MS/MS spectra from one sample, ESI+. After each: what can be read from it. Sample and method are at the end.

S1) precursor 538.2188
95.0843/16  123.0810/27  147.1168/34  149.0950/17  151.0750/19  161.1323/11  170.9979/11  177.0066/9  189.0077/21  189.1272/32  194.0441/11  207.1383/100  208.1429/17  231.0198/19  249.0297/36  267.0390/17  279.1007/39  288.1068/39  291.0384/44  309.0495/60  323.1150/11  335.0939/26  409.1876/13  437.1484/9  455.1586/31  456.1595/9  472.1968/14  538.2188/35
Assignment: By mass alone: 161.1323 C12H17+, 147.1168 C11H15+, 123.0810 C8H11O+. No confident formula. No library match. Eluted at 2.8 min.

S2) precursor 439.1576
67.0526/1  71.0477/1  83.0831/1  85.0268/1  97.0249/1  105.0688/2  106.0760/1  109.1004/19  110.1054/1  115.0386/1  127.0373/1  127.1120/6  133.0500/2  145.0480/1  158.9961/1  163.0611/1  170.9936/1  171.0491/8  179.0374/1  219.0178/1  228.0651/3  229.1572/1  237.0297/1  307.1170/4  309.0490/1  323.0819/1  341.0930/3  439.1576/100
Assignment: Tentative composition C19H28NaO10+. Another ion of the same compound would help confirm this. (p = 0.81). Eluted at 2.9 min.
Peaks:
- 85.0268 C2H6NaO2+
- 97.0249 C3H6NaO2+
- 105.0688 C8H9+
- 109.1004 C8H13+
- 115.0386 C5H7O3+
- 127.1120 C8H15O+
- 133.0500 C5H9O4+
- 171.0491 C4H11O7+
- 307.1170 C16H19O6+
- 439.1576 C19H28NaO10+ (precursor)

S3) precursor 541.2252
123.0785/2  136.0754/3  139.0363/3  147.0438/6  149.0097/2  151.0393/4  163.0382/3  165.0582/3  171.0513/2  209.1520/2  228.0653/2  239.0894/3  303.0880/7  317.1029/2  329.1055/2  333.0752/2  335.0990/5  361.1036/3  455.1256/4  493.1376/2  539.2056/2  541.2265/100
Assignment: Tentative composition C24H38NaO12+. A better scan would help confirm this. Eluted at 2.9 min.

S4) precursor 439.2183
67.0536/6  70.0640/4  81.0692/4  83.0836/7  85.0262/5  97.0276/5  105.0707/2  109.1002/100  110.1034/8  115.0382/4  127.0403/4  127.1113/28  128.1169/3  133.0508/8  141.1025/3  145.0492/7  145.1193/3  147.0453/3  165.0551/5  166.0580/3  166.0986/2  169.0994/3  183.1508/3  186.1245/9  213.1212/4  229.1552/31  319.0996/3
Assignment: Ion C19H35O11+, likely [M+H]+ of C19H34O11; structure open. (p = 0.71). Eluted at 2.9 min.
Peaks:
- 67.0536 C5H7+
- 81.0692 C6H9+
- 97.0276 C5H5O2+
- 109.1002 C8H13+
- 115.0382 C5H7O3+
- 127.1113 C8H15O+
- 145.0492 C6H9O4+
- 165.0551 C9H9O3+

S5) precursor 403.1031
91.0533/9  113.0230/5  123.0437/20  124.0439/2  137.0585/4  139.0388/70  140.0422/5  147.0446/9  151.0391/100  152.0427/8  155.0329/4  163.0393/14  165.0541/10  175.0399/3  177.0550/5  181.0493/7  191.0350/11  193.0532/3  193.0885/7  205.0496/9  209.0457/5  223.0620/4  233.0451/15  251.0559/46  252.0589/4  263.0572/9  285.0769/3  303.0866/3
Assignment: Ion C20H19O9+, likely [M+H]+ of C20H18O9; structure open. (p = 0.87). Eluted at 2.9 min.
Possible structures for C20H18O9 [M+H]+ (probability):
- O=C1COC(Cc2c(O)cc(O)c3c2OC(c2ccc(O)c(O)c2)C(O)C3)=C1O (0.43)
- O=C1COC(Cc2c(O)cc3c(c2O)CC(O)C(c2ccc(O)c(O)c2)O3)=C1O (0.18)
- not listed (0.39)
Peaks:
- 91.0533 C7H7+
- 113.0230 C5H5O3+
- 123.0437 C7H7O2+
- 139.0388 C7H7O3+
- 147.0446 C9H7O2+
- 151.0391 C8H7O3+
- 163.0393 C9H7O3+
- 165.0541 C9H9O3+
- 177.0550 C10H9O3+
- 181.0493 C9H9O4+
- 205.0496 C11H9O4+
- 233.0451 C12H9O5+
- 251.0559 C12H11O6+

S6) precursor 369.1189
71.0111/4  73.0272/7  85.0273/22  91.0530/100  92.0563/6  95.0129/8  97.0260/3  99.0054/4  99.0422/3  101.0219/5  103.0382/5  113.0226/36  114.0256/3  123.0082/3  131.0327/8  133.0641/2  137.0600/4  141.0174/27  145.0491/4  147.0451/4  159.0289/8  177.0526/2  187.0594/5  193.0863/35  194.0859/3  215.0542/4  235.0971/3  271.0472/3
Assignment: The ion is C17H21O9+. (p = 0.98). Eluted at 2.9 min.
Peaks:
- 85.0273 C4H5O2+
- 95.0129 C5H3O2+
- 103.0382 C4H7O3+
- 113.0226 C5H5O3+
- 131.0327 C5H7O4+
- 137.0600 C8H9O2+
- 141.0174 C6H5O4+
- 159.0289 C6H7O5+
- 187.0594 C8H11O5+
- 193.0863 C11H13O3+

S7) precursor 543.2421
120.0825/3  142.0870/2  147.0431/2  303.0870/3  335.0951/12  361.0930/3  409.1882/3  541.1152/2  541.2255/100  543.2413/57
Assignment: Tentative composition C24H40NaO12+. Another ion of the same compound would help confirm this. Eluted at 2.9 min.

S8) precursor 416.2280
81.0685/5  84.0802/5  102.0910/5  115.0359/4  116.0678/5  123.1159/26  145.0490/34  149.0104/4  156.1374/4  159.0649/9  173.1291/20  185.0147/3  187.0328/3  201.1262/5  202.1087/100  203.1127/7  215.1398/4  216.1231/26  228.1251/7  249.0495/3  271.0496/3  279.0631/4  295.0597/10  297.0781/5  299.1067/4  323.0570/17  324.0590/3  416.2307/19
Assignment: The ion is C20H34NO8+. A better scan would help confirm this. Eluted at 3.0 min.

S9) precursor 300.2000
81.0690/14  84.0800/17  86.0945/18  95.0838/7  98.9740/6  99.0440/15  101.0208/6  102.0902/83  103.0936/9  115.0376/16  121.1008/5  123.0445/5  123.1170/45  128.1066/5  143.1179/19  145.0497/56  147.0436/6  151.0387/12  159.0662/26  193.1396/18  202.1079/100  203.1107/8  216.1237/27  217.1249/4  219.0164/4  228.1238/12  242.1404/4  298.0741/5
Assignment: Reads as magnesium adduct ion (MgC12H31NO4Na+). (p = 0.56). Eluted at 3.0 min.

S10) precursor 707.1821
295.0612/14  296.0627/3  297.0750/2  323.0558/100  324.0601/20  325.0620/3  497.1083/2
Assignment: Tentative composition C32H35O18+. (p = 0.80). Eluted at 3.0 min.
Peaks:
- 295.0612 C17H11O5+
- 323.0558 C18H11O6+

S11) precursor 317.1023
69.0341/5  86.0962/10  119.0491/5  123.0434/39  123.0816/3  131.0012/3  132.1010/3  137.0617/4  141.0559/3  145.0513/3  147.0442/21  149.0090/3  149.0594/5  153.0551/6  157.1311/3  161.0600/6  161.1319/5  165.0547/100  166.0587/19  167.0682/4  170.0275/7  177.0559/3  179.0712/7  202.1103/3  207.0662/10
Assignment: Ion C17H17O6+, likely [M+H]+ of C17H16O6; structure open. (p = 0.85). Eluted at 3.0 min.
Peaks:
- 69.0341 C4H5O+
- 119.0491 C8H7O+
- 123.0434 C7H7O2+
- 147.0442 C9H7O2+
- 149.0594 C9H9O2+
- 153.0551 C8H9O3+
- 161.0600 C10H9O2+
- 165.0547 C9H9O3+

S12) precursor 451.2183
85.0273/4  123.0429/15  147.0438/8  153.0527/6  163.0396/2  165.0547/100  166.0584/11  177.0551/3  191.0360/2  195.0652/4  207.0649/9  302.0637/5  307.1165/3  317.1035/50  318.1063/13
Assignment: Ion C20H35O11+, likely [M+H]+ of C20H34O11; structure open. A better scan would help confirm this. (p = 0.90). Eluted at 3.1 min.
Possible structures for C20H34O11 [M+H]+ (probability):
- CC(CC=CCC(C)C(CC(=O)O)OC1OC(CO)C(O)C(O)C1O)C(O)CC(=O)O (0.19)
- not listed (0.81)
Peaks:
- 85.0273 C4H5O2+
- 123.0429 C7H7O2+
- 147.0438 C9H7O2+
- 165.0547 C9H9O3+
- 207.0649 C11H11O4+

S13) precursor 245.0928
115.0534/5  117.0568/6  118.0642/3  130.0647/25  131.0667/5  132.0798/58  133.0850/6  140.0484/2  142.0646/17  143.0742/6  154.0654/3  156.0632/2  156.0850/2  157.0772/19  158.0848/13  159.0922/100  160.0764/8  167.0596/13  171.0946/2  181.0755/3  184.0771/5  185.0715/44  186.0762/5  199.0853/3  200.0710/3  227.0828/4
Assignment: Ion C13H13N2O3+, likely [M+H]+ of C13H12N2O3; structure open. (p = 0.70). Eluted at 3.1 min.
Possible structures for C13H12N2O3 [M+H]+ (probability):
- O=C(O)CC(=O)NC=Cc1c[nH]c2ccccc12 (in silico) (0.05)
- 4-(1H-indol-3-yl)-2-oxopyrrolidine-3-carboxylic acid, O=C(O)C1C(=O)NCC1c1c[nH]c2ccccc12 (0.05)
- not listed (0.90)
Peaks:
- 115.0534 C9H7+
- 130.0647 C9H8N+
- 132.0798 C9H10N+
- 142.0646 C10H8N+
- 159.0922 C10H11N2+ (loss of C3H2O3)
- 167.0596 C11H7N2+ (loss of C2H6O3)
- 185.0715 C11H9N2O+ (loss of C2H4O2)

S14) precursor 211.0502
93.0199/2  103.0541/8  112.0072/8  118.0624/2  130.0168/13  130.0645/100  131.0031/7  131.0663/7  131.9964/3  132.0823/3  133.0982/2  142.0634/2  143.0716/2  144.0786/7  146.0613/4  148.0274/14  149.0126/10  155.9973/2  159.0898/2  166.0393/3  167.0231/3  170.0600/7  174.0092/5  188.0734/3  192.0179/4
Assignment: By mass alone: 103.0541 C8H7+. No confident formula. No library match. Eluted at 3.1 min.

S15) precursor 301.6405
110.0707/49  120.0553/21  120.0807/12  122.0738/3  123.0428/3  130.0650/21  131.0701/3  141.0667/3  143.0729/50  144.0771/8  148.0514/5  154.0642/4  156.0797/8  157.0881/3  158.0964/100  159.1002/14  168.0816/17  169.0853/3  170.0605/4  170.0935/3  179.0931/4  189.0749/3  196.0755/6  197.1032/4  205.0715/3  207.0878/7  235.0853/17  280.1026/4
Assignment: No confident formula. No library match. Eluted at 3.2 min.

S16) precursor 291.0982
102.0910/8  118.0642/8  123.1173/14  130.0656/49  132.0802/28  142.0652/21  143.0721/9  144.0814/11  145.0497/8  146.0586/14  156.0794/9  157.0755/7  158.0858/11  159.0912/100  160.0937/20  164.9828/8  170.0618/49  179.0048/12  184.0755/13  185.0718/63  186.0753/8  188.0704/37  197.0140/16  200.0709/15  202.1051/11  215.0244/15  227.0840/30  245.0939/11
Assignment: By mass alone: 159.0912 C10H11N2+, 157.0755 C10H9N2+, 144.0814 C10H10N+, 142.0652 C10H8N+, 132.0802 C9H10N+, 130.0656 C9H8N+, 123.1173 C9H15+, 118.0642 C8H8N+. No confident formula. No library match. Eluted at 3.2 min.

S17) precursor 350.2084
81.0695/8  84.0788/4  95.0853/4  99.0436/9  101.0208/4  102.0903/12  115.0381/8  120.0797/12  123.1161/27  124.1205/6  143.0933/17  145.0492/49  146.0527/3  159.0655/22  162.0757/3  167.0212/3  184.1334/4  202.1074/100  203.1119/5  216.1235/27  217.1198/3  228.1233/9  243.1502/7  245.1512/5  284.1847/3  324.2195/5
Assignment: Ion C18H28N3O4+, likely [M+H]+ of C18H27N3O4; structure open. A better scan would help confirm this. (p = 0.77). Eluted at 3.2 min.
Peaks:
- 81.0695 C6H9+
- 95.0853 C7H11+
- 99.0436 C5H7O2+
- 102.0903 C5H12NO+
- 115.0381 C5H7O3+
- 120.0797 C8H10N+
- 123.1161 C9H15+
- 145.0492 C6H9O4+
- 159.0655 C7H11O4+
- 184.1334 C10H18NO2+
- 202.1074 C9H16NO4+
- 216.1235 C10H18NO4+
- 228.1233 C11H18NO4+

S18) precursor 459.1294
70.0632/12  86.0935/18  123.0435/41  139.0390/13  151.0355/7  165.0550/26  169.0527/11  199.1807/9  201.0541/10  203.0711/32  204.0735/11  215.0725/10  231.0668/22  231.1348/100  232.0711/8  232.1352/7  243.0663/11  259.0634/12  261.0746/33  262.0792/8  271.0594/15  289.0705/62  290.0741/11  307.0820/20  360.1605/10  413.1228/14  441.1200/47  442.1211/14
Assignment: Tentative composition C16H23N6O8S+. The call may need more than this one scan. (p = 0.61). Eluted at 3.2 min.
Possible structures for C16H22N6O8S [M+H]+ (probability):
- CSc1nc(NC(=O)NC(C(=O)O)C(C)O)c2ncn(C3OC(CO)C(O)C3O)c2n1 (0.24)
- not listed (0.76)
Peaks:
- 123.0435 C7H7O2+
- 139.0390 C7H7O3+
- 169.0527 C5H13O4S+
- 413.1228 C15H21N6O6S+ (loss of CH2O2)
- 441.1200 C16H21N6O7S+ (loss of H2O)

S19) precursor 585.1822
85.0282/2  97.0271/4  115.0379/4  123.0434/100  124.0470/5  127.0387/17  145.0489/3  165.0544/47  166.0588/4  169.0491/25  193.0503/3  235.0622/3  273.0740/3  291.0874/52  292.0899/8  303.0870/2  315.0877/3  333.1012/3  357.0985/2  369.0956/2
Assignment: [M+H]+ of C26H32O15; a weak lead is 3-hydroxyphloretin 2'-O-xylosylglucoside, O=C(CCc1ccc(O)c(O)c1)c1c(O)cc(O)cc1OC1OC(COC2OCC(O)C(O)C2O)C(O)C(O)C1O or something close to it. (p = 0.52). Eluted at 3.2 min.
Peaks:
- 123.0434 C7H7O2+
- 127.0387 C6H7O3+
- 165.0544 C9H9O3+
- 169.0491 C8H9O4+
- 291.0874 C15H15O6+

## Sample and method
Species: Malus domestica
MS platform: maXis
Material: apple cider
Strain: Newtown Pippin
Extract: ethanol-water (9:1)
Method: maXis Impact HD, C18, positive
MassIVE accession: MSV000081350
